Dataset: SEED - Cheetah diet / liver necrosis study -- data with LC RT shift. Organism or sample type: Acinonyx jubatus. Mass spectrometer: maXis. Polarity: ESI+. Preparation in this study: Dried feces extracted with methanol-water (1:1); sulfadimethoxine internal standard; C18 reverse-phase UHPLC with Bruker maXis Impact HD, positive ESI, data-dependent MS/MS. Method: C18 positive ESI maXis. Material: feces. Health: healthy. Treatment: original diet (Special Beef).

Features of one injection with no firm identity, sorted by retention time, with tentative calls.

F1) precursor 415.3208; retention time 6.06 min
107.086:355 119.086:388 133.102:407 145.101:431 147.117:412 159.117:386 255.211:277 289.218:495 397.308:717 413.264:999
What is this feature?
Ion formula C27H43O3+; adduct and structure open. Likely class: Steroids and steroid derivatives.
Peak assignments: m/z 107.086 C8H11+ | m/z 119.086 C9H11+ | m/z 133.102 C10H13+ | m/z 145.101 C11H13+ | m/z 147.117 C11H15+ | m/z 159.117 C12H15+ | m/z 255.211 C19H27+ loss of C8H16O3 | m/z 397.308 C27H41O2+ loss of H2O

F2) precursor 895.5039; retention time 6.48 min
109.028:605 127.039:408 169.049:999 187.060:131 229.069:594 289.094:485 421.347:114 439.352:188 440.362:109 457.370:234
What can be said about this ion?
C47H75O16+; most likely C47H74O16 as [M+H]+. No structure assigned. Likely class: Prenol lipids.
Peak assignments: m/z 109.028 C6H5O2+ | m/z 127.039 C6H7O3+ | m/z 169.049 C8H9O4+ | m/z 187.060 C8H11O5+ | m/z 229.069 C10H13O6+ | m/z 421.347 C30H45O+

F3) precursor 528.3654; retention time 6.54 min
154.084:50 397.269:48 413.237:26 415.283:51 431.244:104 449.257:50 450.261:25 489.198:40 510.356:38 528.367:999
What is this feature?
Ion formula probably C30H51NNaO5+. This scan alone may not settle the call.

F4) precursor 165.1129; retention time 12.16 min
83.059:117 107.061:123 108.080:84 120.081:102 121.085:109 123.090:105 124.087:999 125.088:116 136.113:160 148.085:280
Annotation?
Ion formula C8H13N4+; adduct and structure open. This scan alone may not settle the call.
Peak assignments: m/z 107.061 C6H7N2+ loss of C2H6N2 | m/z 108.080 C7H10N+ loss of CH3N3 | m/z 124.087 C6H10N3+ loss of C2H3N
